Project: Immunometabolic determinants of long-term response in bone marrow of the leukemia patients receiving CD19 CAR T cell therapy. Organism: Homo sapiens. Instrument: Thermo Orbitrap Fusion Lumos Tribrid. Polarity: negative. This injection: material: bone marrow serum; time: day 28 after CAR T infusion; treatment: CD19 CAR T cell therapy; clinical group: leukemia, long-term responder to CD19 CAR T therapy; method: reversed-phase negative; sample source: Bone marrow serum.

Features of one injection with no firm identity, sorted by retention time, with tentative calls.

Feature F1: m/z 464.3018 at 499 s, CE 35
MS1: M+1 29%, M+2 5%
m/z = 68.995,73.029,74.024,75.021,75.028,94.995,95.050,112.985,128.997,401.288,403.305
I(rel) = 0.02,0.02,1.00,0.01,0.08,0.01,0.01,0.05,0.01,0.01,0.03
Likely glycocholic acid, CC(CCC(=O)NCC(=O)O)C1CCC2C3C(O)CC4CC(O)CCC4(C)C3CC(O)C12C or a close isomer (C26H43NO6, [M-H]-). Likely class: Steroids and steroid derivatives.
Structure candidates for C26H43NO6 [M-H]-, most likely first: glycohyocholic acid, CC(CCC(=O)NCC(=O)O)C1CCC2C3C(O)C(O)C4CC(O)CCC4(C)C3CCC12C 0.09 | glycocholic acid, CC(CCC(=O)NCC(=O)O)C1CCC2C3C(O)CC4CC(O)CCC4(C)C3CC(O)C12C 0.06 | CC(CCC(=O)NCC(=O)O)C1CCC2C3CC(O)C4CC(O)CCC4(C)C3CC(O)C12C 0.06 | CC(CCC(=O)NCC(=O)O)C1CCC2C3(O)CCC4CC(O)CCC4(C)C3CC(O)C12C 0.05 | not listed 0.74
Assigned peaks: 74.024 C2H4NO2-

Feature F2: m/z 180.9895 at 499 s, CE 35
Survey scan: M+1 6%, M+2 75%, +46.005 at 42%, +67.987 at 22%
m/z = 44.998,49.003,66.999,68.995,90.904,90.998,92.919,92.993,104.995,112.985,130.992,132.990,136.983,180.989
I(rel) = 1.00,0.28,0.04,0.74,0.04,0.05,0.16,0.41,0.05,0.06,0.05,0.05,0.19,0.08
Composition C4F7-; not identified further. This ion alone may not settle the call. Some main peaks are unassigned, so the spectrum may be mixed.

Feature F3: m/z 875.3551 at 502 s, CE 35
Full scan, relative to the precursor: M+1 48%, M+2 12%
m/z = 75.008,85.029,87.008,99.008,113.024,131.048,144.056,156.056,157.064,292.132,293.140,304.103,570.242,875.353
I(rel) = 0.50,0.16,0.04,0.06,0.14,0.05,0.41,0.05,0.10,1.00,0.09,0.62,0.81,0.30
Ion formula probably C43H49F2N8O10-.
Assigned peaks: 75.008 C2H3O3- | 85.029 C4H5O2- | 87.008 C3H3O3- | 293.140 C14H18FN4O2- | 875.353 C43H49F2N8O10- precursor

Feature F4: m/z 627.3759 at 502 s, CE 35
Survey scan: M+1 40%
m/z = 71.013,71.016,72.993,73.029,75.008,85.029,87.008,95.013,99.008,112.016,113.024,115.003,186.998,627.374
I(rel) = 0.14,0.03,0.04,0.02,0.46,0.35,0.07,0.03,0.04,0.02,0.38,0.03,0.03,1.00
Likely formula C33H56O11 ([M-H]-, ion C33H55O11-). Likely class: Steroids and steroid derivatives.
Assigned peaks: 71.013 C3H3O2- | 72.993 C2HO3- | 73.029 C3H5O2- | 75.008 C2H3O3- | 85.029 C4H5O2- | 87.008 C3H3O3- | 95.013 C5H3O2- | 99.008 C4H3O3- | 113.024 C5H5O3- | 115.003 C4H3O4- | 627.374 C33H55O11- precursor

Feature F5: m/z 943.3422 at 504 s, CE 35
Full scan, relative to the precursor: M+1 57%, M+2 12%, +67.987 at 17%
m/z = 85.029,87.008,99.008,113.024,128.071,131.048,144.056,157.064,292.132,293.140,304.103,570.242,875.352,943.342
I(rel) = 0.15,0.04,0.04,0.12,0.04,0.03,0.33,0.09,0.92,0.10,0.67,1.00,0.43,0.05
Likely formula C43H50F2N8O10 ([M-H+HCOONa]-, ion C44H50F2N8NaO12-). This ion alone may not settle the call.
Assigned peaks: 85.029 C4H5O2- | 87.008 C3H3O3- | 144.056 C8H6N3- | 875.352 C43H49F2N8O10- (loss of CHNaO2) | 943.342 C44H50F2N8NaO12- precursor

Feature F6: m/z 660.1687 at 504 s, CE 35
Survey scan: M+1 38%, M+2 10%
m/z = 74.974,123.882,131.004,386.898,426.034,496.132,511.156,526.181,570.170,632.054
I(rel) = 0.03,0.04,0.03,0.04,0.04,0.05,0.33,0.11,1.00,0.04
Candidate ion formulas, none certain: C30H34N3O10S2-, score 0.10.

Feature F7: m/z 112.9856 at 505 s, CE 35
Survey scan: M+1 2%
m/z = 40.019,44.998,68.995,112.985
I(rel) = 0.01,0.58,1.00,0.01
Likely Trifluoroacetic acid, O=C(O)C(F)(F)F (C2HF3O2, [M-H]-). Likely class: Carboxylic acids and derivatives.
Structure candidates for C2HF3O2 [M-H]-, most likely first: Trifluoroacetic acid, O=C(O)C(F)(F)F 0.81 | not listed 0.19
Assigned peaks: 68.995 CF3- (loss of CO2) | 112.985 C2F3O2- precursor

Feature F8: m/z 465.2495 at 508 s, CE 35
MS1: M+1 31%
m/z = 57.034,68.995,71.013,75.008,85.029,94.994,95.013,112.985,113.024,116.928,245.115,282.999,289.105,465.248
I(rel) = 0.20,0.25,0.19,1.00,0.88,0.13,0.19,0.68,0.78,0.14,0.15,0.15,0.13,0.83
[M-H]- of C25H38O8; a weak lead is Androsterone glucuronide, CC12CCC3C(CCC4CC(OC5OC(C(=O)O)C(O)C(O)C5O)CCC43C)C1CCC2=O or something close to it. Likely class: Steroids and steroid derivatives.
Structure candidates for C25H38O8 [M-H]-, most likely first: Androsterone glucuronide, CC12CCC3C(CCC4CC(OC5OC(C(=O)O)C(O)C(O)C5O)CCC43C)C1CCC2=O 0.44 | 5alpha-dihydrotestosterone 17-O-(beta-glucuronate), CC12CCC(=O)CC1CCC1C2CCC2(C)C(OC3OC(C(=O)O)C(O)C(O)C3O)CCC12 0.11 | not listed 0.45
Assigned peaks: 57.034 C3H5O- | 71.013 C3H3O2- | 75.008 C2H3O3- | 85.029 C4H5O2- | 95.013 C5H3O2- | 113.024 C5H5O3- | 465.248 C25H37O8- precursor

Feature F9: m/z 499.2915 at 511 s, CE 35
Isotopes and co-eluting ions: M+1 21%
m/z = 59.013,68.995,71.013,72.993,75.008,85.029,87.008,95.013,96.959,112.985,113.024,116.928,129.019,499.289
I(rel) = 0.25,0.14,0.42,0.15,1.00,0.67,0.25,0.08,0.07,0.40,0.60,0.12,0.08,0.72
Likely formula C26H44O9 ([M-H]-, ion C26H43O9-).
Assigned peaks: 59.013 C2H3O2- | 71.013 C3H3O2- | 72.993 C2HO3- | 75.008 C2H3O3- | 85.029 C4H5O2- | 87.008 C3H3O3- | 95.013 C5H3O2- | 113.024 C5H5O3- | 129.019 C5H5O4- | 499.289 C26H43O9- precursor

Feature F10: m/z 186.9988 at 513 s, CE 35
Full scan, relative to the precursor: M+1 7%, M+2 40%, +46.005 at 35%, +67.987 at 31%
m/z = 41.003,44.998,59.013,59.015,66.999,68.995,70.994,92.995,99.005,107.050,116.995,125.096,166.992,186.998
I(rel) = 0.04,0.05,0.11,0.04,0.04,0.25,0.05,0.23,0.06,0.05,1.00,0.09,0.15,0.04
Ion formula probably C6HF6-.
Assigned peaks: 68.995 CF3- | 92.995 C3F3- (loss of C3HF3) | 99.005 C5HF2- (loss of CF4) | 116.995 C5F3- (loss of CHF3) | 166.992 C6F5- (loss of HF) | 186.998 C6HF6- precursor

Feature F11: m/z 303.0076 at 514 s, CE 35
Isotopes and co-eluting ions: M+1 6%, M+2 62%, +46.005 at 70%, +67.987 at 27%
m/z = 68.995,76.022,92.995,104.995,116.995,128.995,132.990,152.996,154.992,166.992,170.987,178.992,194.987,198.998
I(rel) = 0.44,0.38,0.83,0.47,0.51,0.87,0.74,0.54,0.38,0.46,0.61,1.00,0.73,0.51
No annotation.

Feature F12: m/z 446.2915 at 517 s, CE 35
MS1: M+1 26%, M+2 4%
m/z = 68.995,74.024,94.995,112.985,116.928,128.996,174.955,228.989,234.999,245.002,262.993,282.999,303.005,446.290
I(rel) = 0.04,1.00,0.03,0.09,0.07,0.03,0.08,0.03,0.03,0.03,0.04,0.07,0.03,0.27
Likely formula C26H41NO5 ([M-H]-, ion C26H40NO5-). Likely class: Steroids and steroid derivatives.
Assigned peaks: 74.024 C2H4NO2- | 446.290 C26H40NO5- precursor

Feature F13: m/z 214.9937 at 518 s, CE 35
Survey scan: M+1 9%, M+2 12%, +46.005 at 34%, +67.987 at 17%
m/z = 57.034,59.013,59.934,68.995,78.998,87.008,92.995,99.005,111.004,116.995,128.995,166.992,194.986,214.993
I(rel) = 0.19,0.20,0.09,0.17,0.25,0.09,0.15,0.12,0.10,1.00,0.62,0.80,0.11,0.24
Ion formula probably C7HF6O-.
Assigned peaks: 68.995 CF3- | 92.995 C3F3- | 99.005 C5HF2- | 116.995 C5F3- (loss of C2HF3O) | 166.992 C6F5- (loss of CHFO) | 194.986 C7F5O- (loss of HF) | 214.993 C7HF6O- precursor

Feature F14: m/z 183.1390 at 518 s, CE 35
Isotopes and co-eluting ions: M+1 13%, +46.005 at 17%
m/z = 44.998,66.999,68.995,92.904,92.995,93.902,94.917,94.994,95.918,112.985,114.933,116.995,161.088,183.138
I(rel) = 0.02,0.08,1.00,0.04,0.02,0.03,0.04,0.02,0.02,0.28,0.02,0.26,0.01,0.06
Ion formula probably C11H19O2-. Some main peaks are unassigned, so the spectrum may be mixed.

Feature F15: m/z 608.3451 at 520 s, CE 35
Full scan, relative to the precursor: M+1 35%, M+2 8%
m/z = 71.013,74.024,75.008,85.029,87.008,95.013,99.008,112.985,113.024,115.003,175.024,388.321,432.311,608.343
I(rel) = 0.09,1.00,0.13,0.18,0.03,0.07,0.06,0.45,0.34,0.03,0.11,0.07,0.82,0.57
Likely formula C32H51NO10 ([M-H]-, ion C32H50NO10-). Likely class: Steroids and steroid derivatives.
Structure candidates for C32H51NO10 [M-H]-, most likely first: CC(CCC(=O)NCC(=O)O)C1CCC2C3CCC4CC(OC5OC(C(=O)O)C(O)C(O)C5O)CCC4(C)C3CCC12C 0.13 | not listed 0.87
Assigned peaks: 71.013 C3H3O2- | 74.024 C2H4NO2- | 75.008 C2H3O3- | 85.029 C4H5O2- | 95.013 C5H3O2- | 99.008 C4H3O3- | 113.024 C5H5O3- | 175.024 C6H7O6- | 388.321 C25H42NO2- | 608.343 C32H50NO10- precursor

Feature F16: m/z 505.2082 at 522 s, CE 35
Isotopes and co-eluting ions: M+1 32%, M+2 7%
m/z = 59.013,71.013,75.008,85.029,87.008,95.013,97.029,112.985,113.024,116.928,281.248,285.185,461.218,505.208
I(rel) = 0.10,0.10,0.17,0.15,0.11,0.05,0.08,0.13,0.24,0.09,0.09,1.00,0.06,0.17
Likely formula C26H34O10 ([M-H]-, ion C26H33O10-).
Assigned peaks: 59.013 C2H3O2- | 71.013 C3H3O2- | 75.008 C2H3O3- | 85.029 C4H5O2- | 87.008 C3H3O3- | 95.013 C5H3O2- | 97.029 C5H5O2- | 113.024 C5H5O3- | 285.185 C19H25O2- | 505.208 C26H33O10- precursor

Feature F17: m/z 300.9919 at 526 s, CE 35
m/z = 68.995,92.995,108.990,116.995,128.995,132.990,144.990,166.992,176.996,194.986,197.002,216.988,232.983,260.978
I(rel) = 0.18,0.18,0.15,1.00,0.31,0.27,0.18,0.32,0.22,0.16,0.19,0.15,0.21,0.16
No annotation. The spectrum may be mixed.

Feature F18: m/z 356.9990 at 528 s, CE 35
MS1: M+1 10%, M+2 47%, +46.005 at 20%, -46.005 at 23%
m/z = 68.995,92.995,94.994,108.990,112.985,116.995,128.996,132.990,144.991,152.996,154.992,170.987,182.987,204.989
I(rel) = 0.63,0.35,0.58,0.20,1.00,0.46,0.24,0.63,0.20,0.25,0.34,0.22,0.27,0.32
Not annotated.

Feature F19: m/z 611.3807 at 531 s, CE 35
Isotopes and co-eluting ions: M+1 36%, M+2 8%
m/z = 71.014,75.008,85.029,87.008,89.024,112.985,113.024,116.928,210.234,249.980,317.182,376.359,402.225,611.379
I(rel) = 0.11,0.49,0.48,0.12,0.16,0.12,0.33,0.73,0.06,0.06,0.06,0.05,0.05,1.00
Likely formula C33H56O10 ([M-H]-, ion C33H55O10-). Likely class: Steroids and steroid derivatives.
Structure candidates for C33H56O10 [M-H]-, most likely first: cholestane-3,7,12,25-tetrol-3-glucuronide, CC(CCCC(C)(C)O)C1CCC2C3C(O)CC4CC(OC5OC(C(=O)O)C(O)C(O)C5O)CCC4(C)C3CC(O)C12C 0.16 | not listed 0.84
Assigned peaks: 71.014 C3H3O2- | 75.008 C2H3O3- | 85.029 C4H5O2- | 87.008 C3H3O3- | 89.024 C3H5O3- | 113.024 C5H5O3- | 611.379 C33H55O10- precursor

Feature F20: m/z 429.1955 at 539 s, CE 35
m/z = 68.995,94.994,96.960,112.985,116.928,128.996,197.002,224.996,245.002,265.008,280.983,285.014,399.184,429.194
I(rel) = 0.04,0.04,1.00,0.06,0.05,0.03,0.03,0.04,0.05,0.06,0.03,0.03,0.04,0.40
Likely formula C21H34O7S ([M-H]-, ion C21H33O7S-). The spectrum may be mixed.
Structure candidates for C21H34O7S [M-H]-, most likely first: ptilosteroid C, C=CC1CC(O)C2C3CCC4C(O)C(O)C(OS(=O)(=O)O)CC4(C)C3CCC12C 0.19 | Ptilosteroid B, C=CC1C(O)CC2C3CCC4C(O)C(O)C(OS(=O)(=O)O)CC4(C)C3CCC12C 0.14 | CC12CCC(OS(=O)(=O)O)CC1CCC1C2CCC2(C)C1CCC2(O)C(=O)CO 0.06 | not listed 0.61
Assigned peaks: 96.960 HO4S- | 429.194 C21H33O7S- precursor

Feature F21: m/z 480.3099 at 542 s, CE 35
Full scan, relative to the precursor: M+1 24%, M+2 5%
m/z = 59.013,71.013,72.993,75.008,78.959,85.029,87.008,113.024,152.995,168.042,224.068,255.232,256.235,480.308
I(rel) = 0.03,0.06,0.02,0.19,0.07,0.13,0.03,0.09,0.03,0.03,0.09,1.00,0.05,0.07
Likely formula C23H48NO7P ([M-H]-, ion C23H47NO7P-). Likely class: Glycerophospholipids.
Structure candidates for C23H48NO7P [M-H]-, most likely first: CCCCCCCCCCCCCCCC(=O)OCC(O)COP(=O)(O)OCCN(C)C 0.30 | not listed 0.70
Assigned peaks: 71.013 C3H3O2- | 75.008 C2H3O3- | 78.959 O3P- | 85.029 C4H5O2- | 113.024 C5H5O3- | 224.068 C7H15NO5P- | 255.232 C16H31O2- | 480.308 C23H47NO7P- precursor

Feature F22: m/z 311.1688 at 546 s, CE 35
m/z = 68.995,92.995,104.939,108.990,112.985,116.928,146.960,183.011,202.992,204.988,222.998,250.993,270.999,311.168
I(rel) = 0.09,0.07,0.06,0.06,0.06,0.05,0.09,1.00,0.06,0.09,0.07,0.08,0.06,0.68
Likely formula C17H28O3S ([M-H]-, ion C17H27O3S-). The spectrum may be mixed.
Structure candidates for C17H28O3S [M-H]-, most likely first: 4-undecan-3-ylbenzenesulfonic acid, CCCCCCCCC(CC)c1ccc(S(=O)(=O)O)cc1 0.14 | C11-LAS, CCCCCCC(CCCC)c1ccc(S(=O)(=O)O)cc1 0.13 | not listed 0.73
Assigned peaks: 183.011 C8H7O3S- | 311.168 C17H27O3S- precursor

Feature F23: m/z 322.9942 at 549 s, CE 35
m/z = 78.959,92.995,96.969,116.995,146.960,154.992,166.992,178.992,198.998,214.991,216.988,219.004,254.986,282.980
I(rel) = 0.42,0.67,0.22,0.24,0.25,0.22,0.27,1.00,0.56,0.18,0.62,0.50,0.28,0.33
No confident match or formula. The spectrum may be mixed.

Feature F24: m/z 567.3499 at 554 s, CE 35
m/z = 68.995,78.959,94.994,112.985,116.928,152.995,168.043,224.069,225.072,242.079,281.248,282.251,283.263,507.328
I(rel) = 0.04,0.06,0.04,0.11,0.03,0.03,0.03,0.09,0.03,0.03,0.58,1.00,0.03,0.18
Composition C27H53NO9P-; not identified further. The selected precursor is its M+1 isotope peak.

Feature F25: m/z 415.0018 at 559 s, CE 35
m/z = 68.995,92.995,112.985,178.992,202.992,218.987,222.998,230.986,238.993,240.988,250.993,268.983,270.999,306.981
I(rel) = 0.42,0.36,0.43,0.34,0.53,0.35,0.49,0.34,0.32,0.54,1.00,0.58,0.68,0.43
No annotation. The spectrum may be mixed.

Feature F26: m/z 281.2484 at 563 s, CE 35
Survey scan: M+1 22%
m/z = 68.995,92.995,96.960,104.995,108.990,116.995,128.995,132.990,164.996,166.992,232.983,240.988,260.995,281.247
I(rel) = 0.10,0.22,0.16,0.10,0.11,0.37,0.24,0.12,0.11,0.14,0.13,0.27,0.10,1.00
Ion formula probably C18H33O2-. This scan alone may not settle the call. Some main peaks are unassigned, so the spectrum may be mixed.

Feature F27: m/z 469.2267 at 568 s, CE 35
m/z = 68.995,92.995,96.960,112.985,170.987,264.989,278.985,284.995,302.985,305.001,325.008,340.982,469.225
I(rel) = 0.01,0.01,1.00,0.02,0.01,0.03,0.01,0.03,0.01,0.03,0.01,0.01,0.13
Ion formula probably C24H37O7S-. The spectrum may be mixed.
Assigned peaks: 96.960 HO4S- | 469.225 C24H37O7S- precursor

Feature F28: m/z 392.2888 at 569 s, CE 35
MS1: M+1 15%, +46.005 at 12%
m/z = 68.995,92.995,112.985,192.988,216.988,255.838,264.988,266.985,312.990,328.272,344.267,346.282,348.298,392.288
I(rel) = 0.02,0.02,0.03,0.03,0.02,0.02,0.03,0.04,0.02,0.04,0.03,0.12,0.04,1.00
Composition C24H39O4-; not identified further. The selected precursor is its M+1 isotope peak.

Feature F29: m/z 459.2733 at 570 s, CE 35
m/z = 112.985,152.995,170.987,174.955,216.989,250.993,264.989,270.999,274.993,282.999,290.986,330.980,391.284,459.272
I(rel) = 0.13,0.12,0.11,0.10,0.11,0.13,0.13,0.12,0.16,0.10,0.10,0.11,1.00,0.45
Ion formula probably C25H40NaO6-. This ion alone may not settle the call. The spectrum may be mixed.
